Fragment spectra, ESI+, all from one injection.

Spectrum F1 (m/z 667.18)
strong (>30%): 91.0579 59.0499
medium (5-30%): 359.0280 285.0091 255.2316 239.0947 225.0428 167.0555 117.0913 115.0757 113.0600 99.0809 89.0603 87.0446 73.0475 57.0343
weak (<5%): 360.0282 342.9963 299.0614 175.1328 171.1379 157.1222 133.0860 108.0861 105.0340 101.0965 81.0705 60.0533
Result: Small ions: 117.0913 C6H13O2+, 59.0499 C3H7O+, 57.0343 C3H5O+. RT 29.8 min.

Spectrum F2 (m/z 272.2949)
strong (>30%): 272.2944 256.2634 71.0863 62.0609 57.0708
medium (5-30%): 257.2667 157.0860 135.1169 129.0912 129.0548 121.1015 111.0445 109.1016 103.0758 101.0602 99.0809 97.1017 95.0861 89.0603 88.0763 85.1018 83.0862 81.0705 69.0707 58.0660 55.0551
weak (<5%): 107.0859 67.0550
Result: Small ions: 85.1018 C6H13+, 71.0863 C5H11+, 62.0609 C2H8NO+. RT 29.8 min.

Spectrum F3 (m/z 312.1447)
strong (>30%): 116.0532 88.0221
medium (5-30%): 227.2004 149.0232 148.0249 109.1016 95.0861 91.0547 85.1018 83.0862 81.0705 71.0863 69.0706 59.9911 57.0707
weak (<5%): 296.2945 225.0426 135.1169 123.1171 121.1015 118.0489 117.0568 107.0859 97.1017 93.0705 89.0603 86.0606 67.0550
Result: Small ions: 95.0861 C7H11+, 91.0547 C7H7+, 81.0705 C6H9+. Often a marker: 91.0547 (benzyl or tropylium); isomers are possible. RT 29.9 min.

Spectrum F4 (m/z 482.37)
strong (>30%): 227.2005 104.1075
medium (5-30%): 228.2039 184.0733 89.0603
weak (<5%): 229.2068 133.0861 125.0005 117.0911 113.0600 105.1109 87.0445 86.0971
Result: Small ions: 104.1075 C5H14NO+, 89.0603 C4H9O2+. Often a marker: 104.1075 (choline); isomers are possible. RT 29.8 min.

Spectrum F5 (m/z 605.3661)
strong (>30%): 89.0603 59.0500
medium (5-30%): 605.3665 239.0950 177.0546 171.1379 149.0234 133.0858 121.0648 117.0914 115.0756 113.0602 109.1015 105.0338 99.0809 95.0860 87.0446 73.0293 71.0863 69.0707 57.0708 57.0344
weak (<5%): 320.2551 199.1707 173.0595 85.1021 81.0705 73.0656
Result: Small ions: 113.0602 C6H9O2+, 89.0603 C4H9O2+, 87.0446 C4H7O2+. Often a marker: 89.0603 (polyethylene glycol unit); isomers are possible. RT 29.9 min.

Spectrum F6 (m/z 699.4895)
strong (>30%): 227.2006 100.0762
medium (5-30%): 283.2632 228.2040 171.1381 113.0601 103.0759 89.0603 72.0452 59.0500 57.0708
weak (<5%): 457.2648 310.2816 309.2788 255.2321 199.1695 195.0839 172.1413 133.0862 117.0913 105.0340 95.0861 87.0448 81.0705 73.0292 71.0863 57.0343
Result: Small ions: 103.0759 C5H11O2+, 100.0762 C5H10NO+, 89.0603 C4H9O2+. RT 29.8 min.

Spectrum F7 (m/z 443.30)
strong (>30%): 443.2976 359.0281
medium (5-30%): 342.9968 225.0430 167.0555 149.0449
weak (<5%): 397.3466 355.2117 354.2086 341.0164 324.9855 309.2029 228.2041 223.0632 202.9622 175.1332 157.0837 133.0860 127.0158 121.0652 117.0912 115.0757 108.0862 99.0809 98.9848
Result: Likely siloxane background ion. RT 29.9 min.

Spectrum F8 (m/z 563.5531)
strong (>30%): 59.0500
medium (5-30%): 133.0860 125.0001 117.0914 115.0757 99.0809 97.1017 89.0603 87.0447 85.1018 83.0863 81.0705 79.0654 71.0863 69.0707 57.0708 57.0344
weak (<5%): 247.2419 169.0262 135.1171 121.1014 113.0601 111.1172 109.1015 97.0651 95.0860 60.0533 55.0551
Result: Small ions: 89.0603 C4H9O2+, 87.0447 C4H7O2+, 59.0500 C3H7O+. Often a marker: 89.0603 (polyethylene glycol unit); isomers are possible. RT 29.9 min.

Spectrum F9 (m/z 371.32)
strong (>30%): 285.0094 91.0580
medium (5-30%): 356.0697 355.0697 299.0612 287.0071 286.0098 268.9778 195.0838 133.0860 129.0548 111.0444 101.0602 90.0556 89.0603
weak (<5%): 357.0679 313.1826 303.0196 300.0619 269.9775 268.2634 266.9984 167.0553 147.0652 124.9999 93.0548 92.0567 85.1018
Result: Likely siloxane background ion. RT 29.9 min.

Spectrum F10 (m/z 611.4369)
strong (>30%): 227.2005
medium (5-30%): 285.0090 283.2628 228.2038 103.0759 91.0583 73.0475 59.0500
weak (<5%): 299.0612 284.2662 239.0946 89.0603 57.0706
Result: Small ions: 103.0759 C5H11O2+, 59.0500 C3H7O+. RT 29.9 min.

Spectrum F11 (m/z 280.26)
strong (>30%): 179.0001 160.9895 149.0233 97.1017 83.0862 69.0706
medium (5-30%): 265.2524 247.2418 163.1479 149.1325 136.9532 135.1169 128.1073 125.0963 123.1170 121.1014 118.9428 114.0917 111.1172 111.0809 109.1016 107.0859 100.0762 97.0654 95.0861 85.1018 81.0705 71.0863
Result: Small ions: 85.1018 C6H13+, 71.0863 C5H11+, 69.0706 C5H9+. RT 29.9 min.

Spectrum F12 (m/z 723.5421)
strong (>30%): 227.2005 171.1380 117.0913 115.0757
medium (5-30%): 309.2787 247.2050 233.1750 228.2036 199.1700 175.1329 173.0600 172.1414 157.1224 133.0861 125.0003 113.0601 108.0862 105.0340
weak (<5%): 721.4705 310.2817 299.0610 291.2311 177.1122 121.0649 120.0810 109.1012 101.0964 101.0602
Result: Small ions: 117.0913 C6H13O2+, 115.0757 C6H11O2+, 113.0601 C6H9O2+. RT 29.9 min.

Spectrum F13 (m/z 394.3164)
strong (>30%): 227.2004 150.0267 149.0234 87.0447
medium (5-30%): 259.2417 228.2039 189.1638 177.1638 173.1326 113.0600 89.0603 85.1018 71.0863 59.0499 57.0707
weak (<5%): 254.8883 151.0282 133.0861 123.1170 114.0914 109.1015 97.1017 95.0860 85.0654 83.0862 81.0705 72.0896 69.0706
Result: Small ions: 89.0603 C4H9O2+, 87.0447 C4H7O2+, 71.0863 C5H11+. Often a marker: 89.0603 (polyethylene glycol unit); isomers are possible. RT 29.8 min.

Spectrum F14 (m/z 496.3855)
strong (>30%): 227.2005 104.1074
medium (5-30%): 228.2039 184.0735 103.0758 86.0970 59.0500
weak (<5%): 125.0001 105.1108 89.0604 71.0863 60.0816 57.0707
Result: Small ions: 104.1074 C5H14NO+, 103.0758 C5H11O2+, 86.0970 C5H12N+. Often a marker: 104.1074 (choline); isomers are possible. RT 29.8 min.

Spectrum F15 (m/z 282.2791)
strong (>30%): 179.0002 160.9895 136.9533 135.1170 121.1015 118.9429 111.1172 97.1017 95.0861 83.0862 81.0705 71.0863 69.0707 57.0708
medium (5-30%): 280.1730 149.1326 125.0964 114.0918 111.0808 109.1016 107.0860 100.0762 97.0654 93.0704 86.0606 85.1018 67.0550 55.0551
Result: Small ions: 97.1017 C7H13+, 83.0862 C6H11+, 69.0707 C5H9+. RT 29.8 min.

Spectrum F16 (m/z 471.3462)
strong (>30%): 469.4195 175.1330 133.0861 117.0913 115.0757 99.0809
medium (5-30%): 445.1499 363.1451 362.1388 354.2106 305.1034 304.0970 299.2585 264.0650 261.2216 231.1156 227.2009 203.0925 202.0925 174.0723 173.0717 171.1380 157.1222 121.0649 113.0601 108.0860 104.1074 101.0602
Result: Small ions: 117.0913 C6H13O2+, 115.0757 C6H11O2+, 99.0809 C6H11O+. RT 29.8 min.

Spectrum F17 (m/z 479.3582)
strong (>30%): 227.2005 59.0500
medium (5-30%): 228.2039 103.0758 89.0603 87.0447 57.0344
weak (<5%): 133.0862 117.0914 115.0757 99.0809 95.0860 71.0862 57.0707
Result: Small ions: 89.0603 C4H9O2+, 87.0447 C4H7O2+, 59.0500 C3H7O+. RT 29.9 min.

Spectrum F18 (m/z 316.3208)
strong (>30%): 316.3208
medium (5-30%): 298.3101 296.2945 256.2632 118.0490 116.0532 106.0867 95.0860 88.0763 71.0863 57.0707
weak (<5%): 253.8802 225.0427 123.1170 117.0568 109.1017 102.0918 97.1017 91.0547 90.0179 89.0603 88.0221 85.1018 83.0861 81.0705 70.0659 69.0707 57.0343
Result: Small ions: 106.0867 C4H12NO2+, 88.0763 C4H10NO+, 71.0863 C5H11+. RT 29.8 min.

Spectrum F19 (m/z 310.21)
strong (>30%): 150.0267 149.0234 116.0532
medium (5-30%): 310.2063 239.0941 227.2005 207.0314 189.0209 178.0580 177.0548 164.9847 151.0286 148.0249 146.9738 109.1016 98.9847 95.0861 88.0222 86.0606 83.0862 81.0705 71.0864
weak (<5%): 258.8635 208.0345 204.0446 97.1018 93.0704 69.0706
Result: Small ions: 86.0606 C4H8NO+, 81.0705 C6H9+, 71.0864 C5H11+. RT 29.9 min.

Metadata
Source: Theonella swinhoei
MS platform: Q Exactive
Study design: Extracts of whole Theonella swinhoei (yellow chemotype) sponge were compared with two Entotheonella-enriched cell fractions obtained by differential centrifugation. The aim is to link the sponge's polyketides and modified peptides to the Entotheonella symbiont.
Strain: yellow chemotype
Material: whole sponge
Dataset: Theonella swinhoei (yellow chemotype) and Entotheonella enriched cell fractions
